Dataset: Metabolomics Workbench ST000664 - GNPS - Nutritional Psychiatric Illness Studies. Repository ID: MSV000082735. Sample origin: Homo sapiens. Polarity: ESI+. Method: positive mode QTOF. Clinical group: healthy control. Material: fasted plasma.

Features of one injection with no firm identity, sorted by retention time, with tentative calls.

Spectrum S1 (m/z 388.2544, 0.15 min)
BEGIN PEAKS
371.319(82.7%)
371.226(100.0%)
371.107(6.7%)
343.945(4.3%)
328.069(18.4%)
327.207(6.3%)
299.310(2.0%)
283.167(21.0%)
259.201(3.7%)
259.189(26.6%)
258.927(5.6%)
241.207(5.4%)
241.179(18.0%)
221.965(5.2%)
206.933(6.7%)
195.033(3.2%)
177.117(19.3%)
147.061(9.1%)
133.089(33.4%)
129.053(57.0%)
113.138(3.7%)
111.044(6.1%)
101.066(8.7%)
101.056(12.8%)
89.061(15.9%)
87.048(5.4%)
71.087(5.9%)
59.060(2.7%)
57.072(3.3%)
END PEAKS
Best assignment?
Best ion formula, uncertain: C16H38NO9+.

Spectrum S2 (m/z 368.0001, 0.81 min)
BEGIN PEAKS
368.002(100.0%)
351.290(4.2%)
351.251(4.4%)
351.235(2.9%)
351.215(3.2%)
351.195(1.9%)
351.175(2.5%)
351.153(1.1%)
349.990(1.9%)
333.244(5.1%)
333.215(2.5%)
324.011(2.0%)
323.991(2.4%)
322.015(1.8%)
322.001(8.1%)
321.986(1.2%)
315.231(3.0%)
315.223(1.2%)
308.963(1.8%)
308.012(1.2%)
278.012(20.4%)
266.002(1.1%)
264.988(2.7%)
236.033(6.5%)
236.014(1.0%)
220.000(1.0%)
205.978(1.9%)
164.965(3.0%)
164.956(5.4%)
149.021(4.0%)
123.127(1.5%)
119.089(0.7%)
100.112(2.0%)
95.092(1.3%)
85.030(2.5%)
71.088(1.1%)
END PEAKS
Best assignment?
Low-mass fragments fit 100.112 C6H14N+, 85.030 C4H5O2+. No formula scored well. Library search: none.

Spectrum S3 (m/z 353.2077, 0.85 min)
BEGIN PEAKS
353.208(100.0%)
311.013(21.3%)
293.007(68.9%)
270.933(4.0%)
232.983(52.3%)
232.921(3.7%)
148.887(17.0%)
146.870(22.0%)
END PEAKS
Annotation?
Best ion formula, uncertain: C18H34KO4+. This ion alone may not settle the call.

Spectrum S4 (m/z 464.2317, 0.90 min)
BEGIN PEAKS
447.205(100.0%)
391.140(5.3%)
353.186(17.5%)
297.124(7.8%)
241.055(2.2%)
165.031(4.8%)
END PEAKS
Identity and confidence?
Neutral losses: NH3 to 447.205. Tentative formulas, best first: C25H35KN3O3+ (72% of fragment height). The first would be C25H35N3O3 as [M+K]+. If C25H35KN3O3+: fragments: 447.205 C25H32KN2O3+, 391.140 C21H24KN2O3+. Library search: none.

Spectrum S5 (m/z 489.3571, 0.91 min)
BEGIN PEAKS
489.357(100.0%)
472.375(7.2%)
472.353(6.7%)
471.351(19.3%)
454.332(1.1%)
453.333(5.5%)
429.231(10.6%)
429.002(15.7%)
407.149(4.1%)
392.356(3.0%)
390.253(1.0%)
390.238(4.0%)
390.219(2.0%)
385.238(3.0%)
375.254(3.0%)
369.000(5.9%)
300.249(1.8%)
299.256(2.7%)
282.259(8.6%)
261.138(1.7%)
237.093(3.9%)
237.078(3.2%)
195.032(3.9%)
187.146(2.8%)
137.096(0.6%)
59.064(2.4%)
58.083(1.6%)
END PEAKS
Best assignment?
Best ion formula, uncertain: C30H49O5+.

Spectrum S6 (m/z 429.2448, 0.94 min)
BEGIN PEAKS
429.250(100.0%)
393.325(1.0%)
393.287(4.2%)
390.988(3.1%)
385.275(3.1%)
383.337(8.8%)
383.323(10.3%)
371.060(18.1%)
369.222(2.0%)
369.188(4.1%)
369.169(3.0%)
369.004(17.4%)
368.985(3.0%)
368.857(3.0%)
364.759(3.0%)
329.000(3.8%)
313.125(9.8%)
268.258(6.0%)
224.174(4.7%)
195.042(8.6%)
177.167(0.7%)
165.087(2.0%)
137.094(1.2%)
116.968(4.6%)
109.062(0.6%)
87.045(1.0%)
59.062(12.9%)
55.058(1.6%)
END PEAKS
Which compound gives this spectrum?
Low-mass fragments fit 87.045 C4H7O2+, 59.062 C2H7N2+. No formula scored well. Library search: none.

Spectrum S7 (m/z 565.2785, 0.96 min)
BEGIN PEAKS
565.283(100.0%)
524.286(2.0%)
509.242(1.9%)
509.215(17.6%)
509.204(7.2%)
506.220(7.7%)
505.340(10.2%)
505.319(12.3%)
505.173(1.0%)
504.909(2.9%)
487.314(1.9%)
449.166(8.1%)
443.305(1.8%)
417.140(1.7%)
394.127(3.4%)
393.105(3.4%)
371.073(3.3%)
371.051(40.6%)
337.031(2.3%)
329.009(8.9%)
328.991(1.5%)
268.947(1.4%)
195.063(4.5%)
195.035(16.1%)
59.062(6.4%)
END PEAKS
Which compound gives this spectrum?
Neutral losses: C4H8 to 509.215. Low-mass fragments fit 59.062 C2H7N2+. No formula scored well. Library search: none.

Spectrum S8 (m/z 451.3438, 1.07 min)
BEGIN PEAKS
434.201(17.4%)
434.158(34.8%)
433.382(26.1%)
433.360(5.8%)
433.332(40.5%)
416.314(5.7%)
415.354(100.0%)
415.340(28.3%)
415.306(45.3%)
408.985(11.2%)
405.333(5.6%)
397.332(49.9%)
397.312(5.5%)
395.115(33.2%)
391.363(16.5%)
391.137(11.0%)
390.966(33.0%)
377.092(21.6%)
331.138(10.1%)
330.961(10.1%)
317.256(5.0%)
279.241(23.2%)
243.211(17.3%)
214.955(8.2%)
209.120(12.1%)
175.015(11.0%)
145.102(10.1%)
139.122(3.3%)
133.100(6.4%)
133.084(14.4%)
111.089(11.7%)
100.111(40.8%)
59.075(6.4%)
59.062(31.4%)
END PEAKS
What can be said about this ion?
Neutral losses: H2O to 433.332. Low-mass fragments fit 145.102 C11H13+, 100.111 C6H14N+. No formula scored well. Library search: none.

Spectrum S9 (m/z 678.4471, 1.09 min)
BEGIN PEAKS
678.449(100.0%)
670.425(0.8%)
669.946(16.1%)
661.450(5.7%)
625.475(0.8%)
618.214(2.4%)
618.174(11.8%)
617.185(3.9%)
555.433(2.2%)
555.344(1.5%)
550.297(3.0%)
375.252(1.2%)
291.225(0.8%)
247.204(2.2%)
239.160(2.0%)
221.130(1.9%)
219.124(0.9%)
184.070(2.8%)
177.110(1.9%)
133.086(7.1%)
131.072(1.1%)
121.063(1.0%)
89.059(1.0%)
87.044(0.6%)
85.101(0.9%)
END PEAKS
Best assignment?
Low-mass fragments fit 89.059 C4H9O2+, 85.101 C6H13+. No formula scored well. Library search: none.

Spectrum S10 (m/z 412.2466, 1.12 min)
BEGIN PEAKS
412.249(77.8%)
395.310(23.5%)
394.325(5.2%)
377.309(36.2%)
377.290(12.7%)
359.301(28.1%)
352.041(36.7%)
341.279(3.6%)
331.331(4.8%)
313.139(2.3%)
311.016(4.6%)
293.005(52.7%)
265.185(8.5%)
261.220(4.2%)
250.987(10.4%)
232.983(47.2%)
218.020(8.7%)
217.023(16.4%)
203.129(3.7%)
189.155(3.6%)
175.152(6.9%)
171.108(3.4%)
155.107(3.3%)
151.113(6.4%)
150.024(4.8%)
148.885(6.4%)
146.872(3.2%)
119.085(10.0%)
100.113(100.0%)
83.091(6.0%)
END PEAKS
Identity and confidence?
Low-mass fragments fit 151.113 C10H15O+, 100.113 C6H14N+. No formula scored well. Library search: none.

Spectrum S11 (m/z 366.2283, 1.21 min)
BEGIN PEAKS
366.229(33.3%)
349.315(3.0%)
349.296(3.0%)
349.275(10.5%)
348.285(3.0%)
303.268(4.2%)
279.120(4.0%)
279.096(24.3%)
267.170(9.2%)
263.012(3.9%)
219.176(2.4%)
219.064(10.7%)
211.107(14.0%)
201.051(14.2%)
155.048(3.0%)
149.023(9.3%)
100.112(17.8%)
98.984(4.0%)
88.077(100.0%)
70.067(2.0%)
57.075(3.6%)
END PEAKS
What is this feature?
Best ion formula, uncertain: C20H32NO5+.
Assigned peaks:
88.077 C4H10NO+
100.112 C6H14N+
149.023 C8H5O3+
366.229 C20H32NO5+ (precursor)

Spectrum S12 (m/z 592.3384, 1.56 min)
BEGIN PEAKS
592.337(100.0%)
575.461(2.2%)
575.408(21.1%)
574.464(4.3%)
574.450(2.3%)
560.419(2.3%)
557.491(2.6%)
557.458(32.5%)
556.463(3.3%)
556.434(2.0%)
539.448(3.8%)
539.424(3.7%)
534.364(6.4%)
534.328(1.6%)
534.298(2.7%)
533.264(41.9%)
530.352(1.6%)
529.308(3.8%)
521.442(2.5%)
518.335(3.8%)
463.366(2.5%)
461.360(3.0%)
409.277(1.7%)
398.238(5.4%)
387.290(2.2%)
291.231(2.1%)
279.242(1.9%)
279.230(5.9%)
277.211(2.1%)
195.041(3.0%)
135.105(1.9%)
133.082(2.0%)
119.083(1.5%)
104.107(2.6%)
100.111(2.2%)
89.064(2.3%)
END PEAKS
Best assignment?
Best ion formula, uncertain: C30H52NNaO7P+.

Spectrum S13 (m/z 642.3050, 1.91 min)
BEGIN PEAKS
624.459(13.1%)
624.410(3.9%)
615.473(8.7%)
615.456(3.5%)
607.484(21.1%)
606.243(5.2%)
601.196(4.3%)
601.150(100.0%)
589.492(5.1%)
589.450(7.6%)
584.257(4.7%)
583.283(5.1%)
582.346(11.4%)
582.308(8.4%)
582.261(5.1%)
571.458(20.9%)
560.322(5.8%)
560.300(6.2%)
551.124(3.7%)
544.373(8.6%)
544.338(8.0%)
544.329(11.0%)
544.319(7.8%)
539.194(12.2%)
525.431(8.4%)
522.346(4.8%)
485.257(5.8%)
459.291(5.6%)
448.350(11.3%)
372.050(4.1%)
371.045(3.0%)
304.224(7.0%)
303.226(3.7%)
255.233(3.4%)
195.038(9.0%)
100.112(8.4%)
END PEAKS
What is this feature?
Best ion formula, uncertain: C38H44NO8+. This ion alone may not settle the call. Much of the strong signal is not assigned to this ion.

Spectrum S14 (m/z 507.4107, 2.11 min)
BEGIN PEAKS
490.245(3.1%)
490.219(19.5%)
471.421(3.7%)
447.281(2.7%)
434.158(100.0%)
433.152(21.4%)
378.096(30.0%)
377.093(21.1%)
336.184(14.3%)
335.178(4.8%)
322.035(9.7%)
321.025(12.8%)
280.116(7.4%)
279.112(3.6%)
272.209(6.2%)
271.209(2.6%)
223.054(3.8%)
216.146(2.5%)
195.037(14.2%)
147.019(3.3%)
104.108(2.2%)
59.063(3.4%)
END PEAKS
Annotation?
Best ion formula, uncertain: C30H55N2O4+. This ion alone may not settle the call. Much of the strong signal is not assigned to this ion.

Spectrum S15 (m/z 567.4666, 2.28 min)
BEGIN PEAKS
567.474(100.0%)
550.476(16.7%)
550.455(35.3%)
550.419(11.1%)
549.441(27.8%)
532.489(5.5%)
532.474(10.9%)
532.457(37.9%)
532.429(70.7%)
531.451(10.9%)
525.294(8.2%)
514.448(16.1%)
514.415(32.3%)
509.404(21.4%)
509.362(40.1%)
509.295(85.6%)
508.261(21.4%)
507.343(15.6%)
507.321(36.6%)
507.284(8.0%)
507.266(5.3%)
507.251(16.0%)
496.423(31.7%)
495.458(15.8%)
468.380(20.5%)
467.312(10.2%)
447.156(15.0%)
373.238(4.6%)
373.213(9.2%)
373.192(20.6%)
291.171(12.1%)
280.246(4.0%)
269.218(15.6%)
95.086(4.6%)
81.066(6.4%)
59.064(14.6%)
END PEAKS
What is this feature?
Neutral losses: H2O + NH3 to 532.429. Low-mass fragments fit 95.086 C7H11+. No formula scored well. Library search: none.

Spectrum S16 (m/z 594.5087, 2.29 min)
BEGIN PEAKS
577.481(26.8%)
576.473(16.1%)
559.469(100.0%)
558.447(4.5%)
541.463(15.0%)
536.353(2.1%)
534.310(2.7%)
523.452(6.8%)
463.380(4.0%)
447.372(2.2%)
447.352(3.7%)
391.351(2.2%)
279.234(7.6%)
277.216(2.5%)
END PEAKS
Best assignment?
Best ion formula, uncertain: C36H68NO5+. This ion alone may not settle the call.
Assigned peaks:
279.234 C18H31O2+
463.380 C29H51O4+
523.452 C36H59O2+ (loss of H9NO3)
541.463 C36H61O3+ (loss of 2 H2O + NH3)
559.469 C36H63O4+ (loss of H2O + NH3)
577.481 C36H65O5+ (loss of NH3)
